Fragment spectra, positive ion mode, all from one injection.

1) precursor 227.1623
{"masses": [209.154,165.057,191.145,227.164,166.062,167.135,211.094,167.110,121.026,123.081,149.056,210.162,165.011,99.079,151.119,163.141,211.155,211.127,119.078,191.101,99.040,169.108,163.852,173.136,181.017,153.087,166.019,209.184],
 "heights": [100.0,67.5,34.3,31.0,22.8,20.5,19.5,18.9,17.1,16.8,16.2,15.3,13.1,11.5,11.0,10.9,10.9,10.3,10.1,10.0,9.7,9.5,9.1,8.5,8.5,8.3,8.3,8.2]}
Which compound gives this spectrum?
Best ion formula, uncertain: C13H23O3+. Much of the strong signal is not assigned to this ion. It comes off at 2.8 min.

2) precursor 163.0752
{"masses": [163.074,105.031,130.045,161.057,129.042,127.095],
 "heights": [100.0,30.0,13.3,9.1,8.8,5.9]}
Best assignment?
The ion is C10H11O2+. This scan alone may not settle the call. It comes off at 2.8 min.

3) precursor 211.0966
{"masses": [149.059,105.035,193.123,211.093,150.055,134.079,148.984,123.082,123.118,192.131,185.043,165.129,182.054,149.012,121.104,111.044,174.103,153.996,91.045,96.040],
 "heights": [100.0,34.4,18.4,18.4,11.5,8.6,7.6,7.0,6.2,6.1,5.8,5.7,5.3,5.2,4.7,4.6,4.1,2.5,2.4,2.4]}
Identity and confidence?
C11H15O4+; most likely C11H14O4 as [M+H]+. No structure assigned. This scan alone may not settle the call. It comes off at 2.8 min.
Ranked candidates for C11H14O4 [M+H]+: 2-(2-Hydroxyethoxy)ethyl benzoate, O=C(OCCOCCO)c1ccccc1 (31%); not listed (69%)
Assigned peaks: 149.059 = C9H9O2+; 123.118 = C9H15+; 123.082 = C8H11O+; 111.044 = C6H7O2+; 105.035 = C7H5O+

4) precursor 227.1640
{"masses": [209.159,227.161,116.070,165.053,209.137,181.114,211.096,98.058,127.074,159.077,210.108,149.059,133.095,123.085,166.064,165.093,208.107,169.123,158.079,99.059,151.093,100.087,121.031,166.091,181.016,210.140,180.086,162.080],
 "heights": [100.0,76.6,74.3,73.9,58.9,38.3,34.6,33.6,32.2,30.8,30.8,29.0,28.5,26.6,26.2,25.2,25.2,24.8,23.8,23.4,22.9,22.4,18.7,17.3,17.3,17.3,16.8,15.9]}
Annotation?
The ion is C13H23O3+. This scan alone may not settle the call. It comes off at 2.8 min.

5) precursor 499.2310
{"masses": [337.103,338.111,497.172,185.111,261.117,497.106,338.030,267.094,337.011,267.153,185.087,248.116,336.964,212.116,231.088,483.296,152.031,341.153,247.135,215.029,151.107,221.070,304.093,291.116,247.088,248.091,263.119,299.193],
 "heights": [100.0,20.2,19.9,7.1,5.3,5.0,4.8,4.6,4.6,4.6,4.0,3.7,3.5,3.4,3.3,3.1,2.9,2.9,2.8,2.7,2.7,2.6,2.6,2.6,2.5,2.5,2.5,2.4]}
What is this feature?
C26H36NaO8+; most likely C13H18O4 as [2M+Na]+. No structure assigned. Likely class: Benzene and substituted derivatives. This ion alone may not settle the call. It comes off at 3.0 min.
Assigned peaks: 337.103 = C18H18NaO5+

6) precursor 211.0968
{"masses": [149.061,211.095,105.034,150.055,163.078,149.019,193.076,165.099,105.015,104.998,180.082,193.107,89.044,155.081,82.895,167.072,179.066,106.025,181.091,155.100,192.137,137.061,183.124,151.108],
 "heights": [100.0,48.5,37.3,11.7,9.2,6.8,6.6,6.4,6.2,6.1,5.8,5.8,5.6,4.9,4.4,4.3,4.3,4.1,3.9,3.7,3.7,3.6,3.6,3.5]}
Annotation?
Likely 2-(2-Hydroxyethoxy)ethyl benzoate, O=C(OCCOCCO)c1ccccc1 (C11H14O4, [M+H]+). Likely class: Benzene and substituted derivatives. This scan alone may not settle the call. It comes off at 2.6 min.
Ranked candidates for C11H14O4 [M+H]+: 2-(2-Hydroxyethoxy)ethyl benzoate, O=C(OCCOCCO)c1ccccc1 (76%); not listed (24%)
Assigned peaks: 211.095 = precursor; 167.072 = C9H11O3+; 149.061 = C9H9O2+; 105.034 = C7H5O+ benzoyl

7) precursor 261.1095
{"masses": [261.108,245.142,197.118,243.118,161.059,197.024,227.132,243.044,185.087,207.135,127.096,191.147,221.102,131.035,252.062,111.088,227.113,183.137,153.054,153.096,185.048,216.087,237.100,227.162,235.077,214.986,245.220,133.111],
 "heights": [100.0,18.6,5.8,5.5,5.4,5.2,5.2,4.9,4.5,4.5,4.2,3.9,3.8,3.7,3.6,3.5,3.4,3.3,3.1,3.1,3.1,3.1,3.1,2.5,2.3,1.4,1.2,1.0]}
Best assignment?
Best ion formula, uncertain: C13H18NaO4+. This ion alone may not settle the call. It comes off at 3.0 min.

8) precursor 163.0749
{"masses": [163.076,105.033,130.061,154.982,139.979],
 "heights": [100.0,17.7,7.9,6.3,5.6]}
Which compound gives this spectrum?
C10H11O2+; most likely C10H10O2 as [M+H]+. No structure assigned. It comes off at 2.7 min.

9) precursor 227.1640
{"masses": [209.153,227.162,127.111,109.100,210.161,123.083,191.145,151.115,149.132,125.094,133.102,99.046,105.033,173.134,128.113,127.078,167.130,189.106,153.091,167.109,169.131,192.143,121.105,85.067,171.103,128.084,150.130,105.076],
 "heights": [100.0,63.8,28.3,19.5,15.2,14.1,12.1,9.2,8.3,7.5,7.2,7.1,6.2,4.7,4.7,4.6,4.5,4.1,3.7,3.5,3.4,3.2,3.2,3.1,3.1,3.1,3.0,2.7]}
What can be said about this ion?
C13H23O3+; most likely C13H22O3 as [M+H]+. No structure assigned. It comes off at 3.0 min.
Assigned peaks: 227.162 = precursor; 209.153 = C13H21O2+; 173.134 = C13H17+; 149.132 = C11H17+; 133.102 = C10H13+; 127.111 = C8H15O+; 109.100 = C8H13+; 105.033 = C7H5O+

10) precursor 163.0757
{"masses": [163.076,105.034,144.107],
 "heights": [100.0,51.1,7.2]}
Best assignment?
Best ion formula, uncertain: C10H11O2+. It comes off at 2.9 min.
Ranked candidates for C10H10O2 [M+H]+: Allyl benzoate, C=CCOC(=O)c1ccccc1 (8%); Benzoylacetone, CC(=O)CC(=O)c1ccccc1 (8%); not listed (84%)
Assigned peaks: 163.076 = precursor; 105.034 = C7H5O+

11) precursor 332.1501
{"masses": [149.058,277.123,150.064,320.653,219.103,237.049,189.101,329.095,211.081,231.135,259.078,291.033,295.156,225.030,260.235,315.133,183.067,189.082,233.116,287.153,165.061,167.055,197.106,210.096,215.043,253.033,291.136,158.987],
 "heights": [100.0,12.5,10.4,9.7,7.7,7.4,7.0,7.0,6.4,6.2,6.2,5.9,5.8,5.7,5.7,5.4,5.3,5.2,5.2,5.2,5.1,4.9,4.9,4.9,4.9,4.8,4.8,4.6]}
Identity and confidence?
The ion is C18H22NO5+. This scan alone may not settle the call. It comes off at 2.7 min.
Assigned peaks: 233.116 = C14H17O3+; 219.103 = C13H15O3+; 183.067 = C9H11O4+; 149.058 = C9H9O2+

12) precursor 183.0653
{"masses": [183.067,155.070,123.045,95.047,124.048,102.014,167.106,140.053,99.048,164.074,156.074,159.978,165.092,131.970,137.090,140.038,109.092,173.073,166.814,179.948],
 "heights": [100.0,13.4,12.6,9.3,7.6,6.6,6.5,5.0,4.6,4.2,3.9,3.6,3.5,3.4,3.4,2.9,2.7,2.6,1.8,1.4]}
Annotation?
C9H11O4+; most likely C9H10O4 as [M+H]+. No structure assigned. It comes off at 2.7 min.

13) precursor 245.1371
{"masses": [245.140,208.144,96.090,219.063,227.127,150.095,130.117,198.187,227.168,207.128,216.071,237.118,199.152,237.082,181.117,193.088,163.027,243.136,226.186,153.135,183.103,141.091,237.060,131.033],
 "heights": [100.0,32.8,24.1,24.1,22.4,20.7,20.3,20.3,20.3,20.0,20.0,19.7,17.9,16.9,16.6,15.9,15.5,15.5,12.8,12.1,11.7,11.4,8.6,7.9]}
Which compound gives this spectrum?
Best ion formula, uncertain: C12H21O5+. This scan alone may not settle the call. Much of the strong signal is not assigned to this ion. It comes off at 3.0 min.

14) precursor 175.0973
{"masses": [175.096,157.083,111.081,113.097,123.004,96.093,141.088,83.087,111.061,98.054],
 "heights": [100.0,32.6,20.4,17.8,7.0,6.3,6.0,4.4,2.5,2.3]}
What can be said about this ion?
C8H15O4+; most likely C8H14O4 as [M+H]+. No structure assigned. It comes off at 2.6 min.
Ranked candidates for C8H14O4 [M+H]+: Suberic acid, O=C(O)CCCCCCC(=O)O (34%); 2-hydroxy-8-oxooctanoic acid, O=CCCCCCC(O)C(=O)O (5%); not listed (61%)
Assigned peaks: 175.096 = precursor; 113.097 = C7H13O+; 111.081 = C7H11O+; 83.087 = C6H11+

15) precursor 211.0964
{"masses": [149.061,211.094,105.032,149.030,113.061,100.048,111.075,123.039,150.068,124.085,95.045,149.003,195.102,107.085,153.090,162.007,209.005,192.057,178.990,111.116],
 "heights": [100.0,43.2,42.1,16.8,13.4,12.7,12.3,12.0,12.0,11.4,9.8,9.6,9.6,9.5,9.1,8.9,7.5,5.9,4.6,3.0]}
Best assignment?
C11H15O4+; most likely C11H14O4 as [M+H]+. No structure assigned. It comes off at 2.6 min.
Ranked candidates for C11H14O4 [M+H]+: 2-(2-Hydroxyethoxy)ethyl benzoate, O=C(OCCOCCO)c1ccccc1 (45%); not listed (55%)
Assigned peaks: 153.090 = C9H13O2+; 149.061 = C9H9O2+; 113.061 = C6H9O2+; 107.085 = C8H11+; 105.032 = C7H5O+

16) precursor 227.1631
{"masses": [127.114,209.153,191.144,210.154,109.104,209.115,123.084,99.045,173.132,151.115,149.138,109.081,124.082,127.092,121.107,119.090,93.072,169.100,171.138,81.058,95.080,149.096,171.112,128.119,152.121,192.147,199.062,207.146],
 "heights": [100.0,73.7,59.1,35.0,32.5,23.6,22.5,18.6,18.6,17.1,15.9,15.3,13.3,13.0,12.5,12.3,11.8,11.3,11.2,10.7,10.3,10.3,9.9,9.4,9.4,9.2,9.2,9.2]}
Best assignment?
Precursor loses H2O to 209.153, 2 H2O to 191.144, 3 H2O to 173.132. Low-mass fragments fit 149.138 C5H17N4O+. No confident formula. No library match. It comes off at 2.9 min.

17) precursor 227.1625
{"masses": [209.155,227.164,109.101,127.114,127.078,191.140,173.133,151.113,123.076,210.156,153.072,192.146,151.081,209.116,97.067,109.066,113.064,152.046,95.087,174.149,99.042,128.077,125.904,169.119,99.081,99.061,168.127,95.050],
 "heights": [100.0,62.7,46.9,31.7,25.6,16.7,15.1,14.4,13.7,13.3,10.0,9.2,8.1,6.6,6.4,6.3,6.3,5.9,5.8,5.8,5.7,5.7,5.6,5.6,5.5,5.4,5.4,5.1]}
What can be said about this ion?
Best ion formula, uncertain: C13H23O3+. It comes off at 2.9 min.
Assigned peaks: 227.164 = precursor; 209.155 = C13H21O2+; 173.133 = C13H17+; 151.113 = C10H15O+; 127.114 = C8H15O+; 109.101 = C8H13+; 109.066 = C7H9O+; 99.081 = C6H11O+; 99.042 = C5H7O2+; 97.067 = C6H9O+; 95.087 = C7H11+; 95.050 = C6H7O+

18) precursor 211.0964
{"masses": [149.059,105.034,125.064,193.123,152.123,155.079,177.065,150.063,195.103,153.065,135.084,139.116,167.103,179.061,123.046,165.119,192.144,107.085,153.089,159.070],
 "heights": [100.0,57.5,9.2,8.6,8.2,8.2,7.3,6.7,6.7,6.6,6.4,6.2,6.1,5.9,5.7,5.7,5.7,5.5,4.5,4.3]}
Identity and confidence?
Likely 2-(2-Hydroxyethoxy)ethyl benzoate, O=C(OCCOCCO)c1ccccc1 (C11H14O4, [M+H]+). Likely class: Benzene and substituted derivatives. This scan alone may not settle the call. It comes off at 2.9 min.
Ranked candidates for C11H14O4 [M+H]+: 2-(2-Hydroxyethoxy)ethyl benzoate, O=C(OCCOCCO)c1ccccc1 (71%); not listed (29%)
Assigned peaks: 149.059 = C9H9O2+; 107.085 = C8H11+; 105.034 = C7H5O+ benzoyl

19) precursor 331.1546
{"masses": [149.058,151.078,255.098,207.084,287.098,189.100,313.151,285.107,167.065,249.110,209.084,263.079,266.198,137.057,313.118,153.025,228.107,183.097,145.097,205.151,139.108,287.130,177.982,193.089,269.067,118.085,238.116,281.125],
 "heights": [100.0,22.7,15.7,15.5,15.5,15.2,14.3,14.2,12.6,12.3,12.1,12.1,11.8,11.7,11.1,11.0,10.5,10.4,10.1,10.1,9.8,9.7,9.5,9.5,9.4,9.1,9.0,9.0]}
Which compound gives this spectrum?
Best ion formula, uncertain: C19H23O5+. This scan alone may not settle the call. Much of the strong signal is not assigned to this ion. It comes off at 2.7 min.

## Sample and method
Source: Homo sapiens
Mass spectrometer: maXis
Study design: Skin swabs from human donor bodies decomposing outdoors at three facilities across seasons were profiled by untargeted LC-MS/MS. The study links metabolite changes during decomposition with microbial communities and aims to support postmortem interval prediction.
Clinical group: deceased
Material: skin swab
Treatment: decomposition of donor body outdoors
Method: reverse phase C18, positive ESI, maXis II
Extract: 80% methanol
Title: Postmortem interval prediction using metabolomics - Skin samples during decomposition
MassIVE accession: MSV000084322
